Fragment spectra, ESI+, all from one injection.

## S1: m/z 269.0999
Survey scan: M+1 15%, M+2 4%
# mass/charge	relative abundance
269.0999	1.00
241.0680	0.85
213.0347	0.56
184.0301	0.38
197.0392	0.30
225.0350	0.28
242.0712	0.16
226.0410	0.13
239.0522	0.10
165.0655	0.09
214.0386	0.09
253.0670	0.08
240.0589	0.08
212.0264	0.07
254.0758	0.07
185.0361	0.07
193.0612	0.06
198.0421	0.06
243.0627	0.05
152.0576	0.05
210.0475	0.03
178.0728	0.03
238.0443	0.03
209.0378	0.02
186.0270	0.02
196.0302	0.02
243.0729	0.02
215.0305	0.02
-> [M+H]+ of C17H16OS: 2,4-Diethyl-thioxanthen-9-one, CCc1cc(CC)c2sc3ccccc3c(=O)c2c1. Likely class: Benzothiophenes. A better scan would help confirm this. Confidence 0.93. It comes off at 13.3 min. Collision energy 15.
Structure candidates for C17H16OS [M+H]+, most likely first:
  2,4-Diethyl-thioxanthen-9-one, CCc1cc(CC)c2sc3ccccc3c(=O)c2c1 93%
  not listed 7%
Fragment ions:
  197.0392 C13H9S+ (loss of C4H8O)
  213.0347 C13H9OS+ (loss of C4H8)
  225.0350 C14H9OS+ (loss of C3H8)
  239.0522 C15H11OS+ (loss of C2H6)
  241.0680 C15H13OS+ (loss of C2H4)
  253.0670 C16H13OS+ (loss of CH4)
  269.0999 precursor

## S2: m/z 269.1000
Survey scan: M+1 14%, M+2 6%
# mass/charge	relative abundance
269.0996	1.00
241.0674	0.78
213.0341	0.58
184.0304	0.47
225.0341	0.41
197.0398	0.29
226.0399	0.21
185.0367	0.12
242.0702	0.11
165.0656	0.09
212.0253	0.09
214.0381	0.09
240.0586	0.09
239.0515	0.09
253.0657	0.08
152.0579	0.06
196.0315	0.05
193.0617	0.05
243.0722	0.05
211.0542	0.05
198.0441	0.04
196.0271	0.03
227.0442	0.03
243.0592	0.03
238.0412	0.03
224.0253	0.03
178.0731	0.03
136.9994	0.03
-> [M+H]+ of C17H16OS: 2,4-Diethyl-thioxanthen-9-one, CCc1cc(CC)c2sc3ccccc3c(=O)c2c1. Likely class: Benzothiophenes. A better scan would help confirm this. Confidence 0.93. It comes off at 13.4 min. Collision energy 15.
Structure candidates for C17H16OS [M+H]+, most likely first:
  2,4-Diethyl-thioxanthen-9-one, CCc1cc(CC)c2sc3ccccc3c(=O)c2c1 93%
  not listed 7%
Fragment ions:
  193.0617 C14H9O+ (loss of C3H8S)
  197.0398 C13H9S+ (loss of C4H8O)
  211.0542 C14H11S+ (loss of C3H6O)
  213.0341 C13H9OS+ (loss of C4H8)
  225.0341 C14H9OS+ (loss of C3H8)
  239.0515 C15H11OS+ (loss of C2H6)
  241.0674 C15H13OS+ (loss of C2H4)
  253.0657 C16H13OS+ (loss of CH4)
  269.0996 precursor

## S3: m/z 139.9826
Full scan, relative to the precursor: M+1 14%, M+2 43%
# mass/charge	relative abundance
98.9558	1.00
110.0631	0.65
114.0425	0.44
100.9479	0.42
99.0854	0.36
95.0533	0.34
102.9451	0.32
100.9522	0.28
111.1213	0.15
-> Likely inorganic or metal-containing ion. A better scan would help confirm this. Confidence 0.78. It comes off at 13.3 min. Collision energy 15.

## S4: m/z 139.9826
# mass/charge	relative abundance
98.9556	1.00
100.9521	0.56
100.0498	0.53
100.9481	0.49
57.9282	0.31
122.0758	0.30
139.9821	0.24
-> Likely inorganic or metal-containing ion. Confidence 0.80. It comes off at 13.4 min. Collision energy 15.

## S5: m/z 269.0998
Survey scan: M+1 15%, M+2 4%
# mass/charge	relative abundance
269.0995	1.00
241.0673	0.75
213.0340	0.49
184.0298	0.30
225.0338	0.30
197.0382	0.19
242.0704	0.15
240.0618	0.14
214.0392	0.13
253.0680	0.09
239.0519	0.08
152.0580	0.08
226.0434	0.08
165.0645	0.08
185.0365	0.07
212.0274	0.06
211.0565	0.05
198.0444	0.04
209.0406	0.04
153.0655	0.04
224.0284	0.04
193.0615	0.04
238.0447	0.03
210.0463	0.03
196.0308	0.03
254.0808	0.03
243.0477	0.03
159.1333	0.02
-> [M+H]+ of C17H16OS: 2,4-Diethyl-thioxanthen-9-one, CCc1cc(CC)c2sc3ccccc3c(=O)c2c1. Likely class: Benzothiophenes. A better scan would help confirm this. Confidence 0.93. It comes off at 13.4 min. Collision energy 15.
Structure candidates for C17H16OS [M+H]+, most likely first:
  2,4-Diethyl-thioxanthen-9-one, CCc1cc(CC)c2sc3ccccc3c(=O)c2c1 93%
  not listed 7%
Fragment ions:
  209.0406 C14H9S+ (loss of C3H8O)
  211.0565 C14H11S+ (loss of C3H6O)
  213.0340 C13H9OS+ (loss of C4H8)
  225.0338 C14H9OS+ (loss of C3H8)
  239.0519 C15H11OS+ (loss of C2H6)
  241.0673 C15H13OS+ (loss of C2H4)
  253.0680 C16H13OS+ (loss of CH4)
  269.0995 precursor

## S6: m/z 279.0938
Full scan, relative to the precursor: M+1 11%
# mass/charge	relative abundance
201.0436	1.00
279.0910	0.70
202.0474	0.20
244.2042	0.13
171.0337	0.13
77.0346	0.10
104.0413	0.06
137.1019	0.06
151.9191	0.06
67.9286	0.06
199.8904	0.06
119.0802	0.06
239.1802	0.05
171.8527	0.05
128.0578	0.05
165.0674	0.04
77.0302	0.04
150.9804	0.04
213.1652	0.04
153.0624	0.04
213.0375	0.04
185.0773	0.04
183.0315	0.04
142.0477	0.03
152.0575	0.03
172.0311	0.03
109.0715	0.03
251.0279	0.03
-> [M+H]+ of C18H15OP; best candidate, uncertain: Triphenylphosphine oxide, O=P(c1ccccc1)(c1ccccc1)c1ccccc1. Likely class: Benzene and substituted derivatives. Confidence 0.62. It comes off at 13.3 min. Collision energy 15.
Structure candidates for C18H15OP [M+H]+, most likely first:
  Triphenylphosphine oxide, O=P(c1ccccc1)(c1ccccc1)c1ccccc1 62%
  not listed 38%
Fragment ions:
  201.0436 C12H10OP+ (loss of C6H6)
  279.0910 precursor

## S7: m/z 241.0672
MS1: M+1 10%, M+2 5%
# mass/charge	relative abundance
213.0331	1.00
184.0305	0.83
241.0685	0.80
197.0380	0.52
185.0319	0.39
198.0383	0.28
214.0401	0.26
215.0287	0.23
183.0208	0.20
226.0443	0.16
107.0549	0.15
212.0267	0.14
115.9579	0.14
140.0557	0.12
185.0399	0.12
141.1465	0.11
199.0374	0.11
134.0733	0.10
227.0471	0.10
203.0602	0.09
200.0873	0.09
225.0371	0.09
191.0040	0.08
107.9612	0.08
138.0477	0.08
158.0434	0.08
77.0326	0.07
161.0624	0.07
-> Tentative composition C15H13OS+. Much of the strong signal is not assigned to this ion. It comes off at 13.3 min. Collision energy 15.

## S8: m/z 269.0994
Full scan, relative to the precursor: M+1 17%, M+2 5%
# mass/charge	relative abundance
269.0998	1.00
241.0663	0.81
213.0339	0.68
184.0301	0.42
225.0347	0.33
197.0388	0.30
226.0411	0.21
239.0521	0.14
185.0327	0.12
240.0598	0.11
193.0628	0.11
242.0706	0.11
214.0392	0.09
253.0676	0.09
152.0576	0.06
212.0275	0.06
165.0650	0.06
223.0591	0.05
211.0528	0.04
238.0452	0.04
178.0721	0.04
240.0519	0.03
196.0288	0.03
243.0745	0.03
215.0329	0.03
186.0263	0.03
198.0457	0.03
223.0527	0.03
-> [M+H]+ of C17H16OS: 2,4-Diethyl-thioxanthen-9-one, CCc1cc(CC)c2sc3ccccc3c(=O)c2c1. Likely class: Benzothiophenes. A better scan would help confirm this. Confidence 0.93. It comes off at 13.3 min. Collision energy 15.
Structure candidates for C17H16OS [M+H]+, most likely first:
  2,4-Diethyl-thioxanthen-9-one, CCc1cc(CC)c2sc3ccccc3c(=O)c2c1 93%
  not listed 7%
Fragment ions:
  193.0628 C14H9O+ (loss of C3H8S)
  197.0388 C13H9S+ (loss of C4H8O)
  213.0339 C13H9OS+ (loss of C4H8)
  223.0591 C15H11S+ (loss of C2H6O)
  225.0347 C14H9OS+ (loss of C3H8)
  239.0521 C15H11OS+ (loss of C2H6)
  241.0663 C15H13OS+ (loss of C2H4)
  253.0676 C16H13OS+ (loss of CH4)
  269.0998 precursor

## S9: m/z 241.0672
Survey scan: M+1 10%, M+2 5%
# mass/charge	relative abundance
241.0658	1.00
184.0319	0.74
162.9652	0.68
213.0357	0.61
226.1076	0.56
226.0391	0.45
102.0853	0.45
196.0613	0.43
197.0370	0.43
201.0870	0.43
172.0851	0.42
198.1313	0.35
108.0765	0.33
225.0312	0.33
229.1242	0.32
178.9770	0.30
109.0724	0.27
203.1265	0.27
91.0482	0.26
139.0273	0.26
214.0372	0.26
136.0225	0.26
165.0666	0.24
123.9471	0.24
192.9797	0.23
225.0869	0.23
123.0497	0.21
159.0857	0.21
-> Tentative composition C15H13OS+. A better scan would help confirm this. Much of the strong signal is not assigned to this ion. It comes off at 13.3 min. Collision energy 15.

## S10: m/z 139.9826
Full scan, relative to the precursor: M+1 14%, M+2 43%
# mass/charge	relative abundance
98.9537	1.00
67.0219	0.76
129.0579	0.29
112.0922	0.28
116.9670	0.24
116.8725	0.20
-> Likely inorganic or metal-containing ion. A better scan would help confirm this. Confidence 0.78. It comes off at 13.4 min. Collision energy 15.

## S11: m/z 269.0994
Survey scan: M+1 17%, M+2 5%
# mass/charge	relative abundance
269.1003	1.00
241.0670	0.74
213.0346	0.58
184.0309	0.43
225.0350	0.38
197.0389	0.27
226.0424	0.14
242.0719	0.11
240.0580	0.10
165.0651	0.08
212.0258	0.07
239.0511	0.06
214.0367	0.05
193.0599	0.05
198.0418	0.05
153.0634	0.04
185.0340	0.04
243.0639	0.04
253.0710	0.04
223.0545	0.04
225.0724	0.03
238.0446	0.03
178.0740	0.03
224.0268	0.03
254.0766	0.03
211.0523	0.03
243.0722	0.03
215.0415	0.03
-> [M+H]+ of C17H16OS: 2,4-Diethyl-thioxanthen-9-one, CCc1cc(CC)c2sc3ccccc3c(=O)c2c1. Likely class: Benzothiophenes. A better scan would help confirm this. Confidence 0.93. It comes off at 13.3 min. Collision energy 15.
Structure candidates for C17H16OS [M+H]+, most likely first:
  2,4-Diethyl-thioxanthen-9-one, CCc1cc(CC)c2sc3ccccc3c(=O)c2c1 93%
  not listed 7%
Fragment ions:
  197.0389 C13H9S+ (loss of C4H8O)
  213.0346 C13H9OS+ (loss of C4H8)
  223.0545 C15H11S+ (loss of C2H6O)
  225.0350 C14H9OS+ (loss of C3H8)
  225.0724 C15H13S+ (loss of C2H4O)
  239.0511 C15H11OS+ (loss of C2H6)
  241.0670 C15H13OS+ (loss of C2H4)
  269.1003 precursor

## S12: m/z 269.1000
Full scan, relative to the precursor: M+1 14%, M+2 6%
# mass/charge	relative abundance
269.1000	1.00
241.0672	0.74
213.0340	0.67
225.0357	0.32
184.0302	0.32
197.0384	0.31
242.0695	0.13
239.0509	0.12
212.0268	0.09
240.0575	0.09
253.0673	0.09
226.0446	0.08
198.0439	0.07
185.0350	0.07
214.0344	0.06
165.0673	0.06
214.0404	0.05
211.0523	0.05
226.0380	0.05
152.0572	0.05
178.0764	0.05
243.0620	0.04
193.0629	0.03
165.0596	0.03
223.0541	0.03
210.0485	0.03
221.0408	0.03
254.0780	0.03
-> [M+H]+ of C17H16OS: 2,4-Diethyl-thioxanthen-9-one, CCc1cc(CC)c2sc3ccccc3c(=O)c2c1. Likely class: Benzothiophenes. A better scan would help confirm this. Confidence 0.93. It comes off at 13.4 min. Collision energy 15.
Structure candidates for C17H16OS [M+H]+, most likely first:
  2,4-Diethyl-thioxanthen-9-one, CCc1cc(CC)c2sc3ccccc3c(=O)c2c1 93%
  not listed 7%
Fragment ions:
  165.0673 C13H9+
  193.0629 C14H9O+ (loss of C3H8S)
  213.0340 C13H9OS+ (loss of C4H8)
  223.0541 C15H11S+ (loss of C2H6O)
  225.0357 C14H9OS+ (loss of C3H8)
  239.0509 C15H11OS+ (loss of C2H6)
  241.0672 C15H13OS+ (loss of C2H4)
  253.0673 C16H13OS+ (loss of CH4)
  269.1000 precursor

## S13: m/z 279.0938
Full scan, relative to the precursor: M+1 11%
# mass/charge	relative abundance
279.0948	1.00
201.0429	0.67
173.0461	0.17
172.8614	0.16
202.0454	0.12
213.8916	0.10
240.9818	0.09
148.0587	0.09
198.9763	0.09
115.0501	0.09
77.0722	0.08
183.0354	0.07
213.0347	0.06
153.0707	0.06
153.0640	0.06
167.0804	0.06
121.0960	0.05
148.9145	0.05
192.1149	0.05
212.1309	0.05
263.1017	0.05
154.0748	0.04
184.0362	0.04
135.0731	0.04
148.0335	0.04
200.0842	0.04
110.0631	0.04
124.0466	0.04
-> Tentative composition C18H16OP+. Much of the strong signal is not assigned to this ion. It comes off at 13.4 min. Collision energy 15.

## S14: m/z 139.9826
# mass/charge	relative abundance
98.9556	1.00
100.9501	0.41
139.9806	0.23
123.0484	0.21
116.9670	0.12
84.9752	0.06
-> Likely inorganic or metal-containing ion. A better scan would help confirm this. Confidence 0.78. It comes off at 13.4 min. Collision energy 15.

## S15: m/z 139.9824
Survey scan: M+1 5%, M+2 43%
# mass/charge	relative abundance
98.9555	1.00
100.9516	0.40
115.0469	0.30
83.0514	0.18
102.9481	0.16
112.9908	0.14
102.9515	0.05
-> Likely inorganic or metal-containing ion. A better scan would help confirm this. Confidence 0.78. It comes off at 13.3 min. Collision energy 15.

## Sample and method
MS platform: Waters SYNAPT G2-S
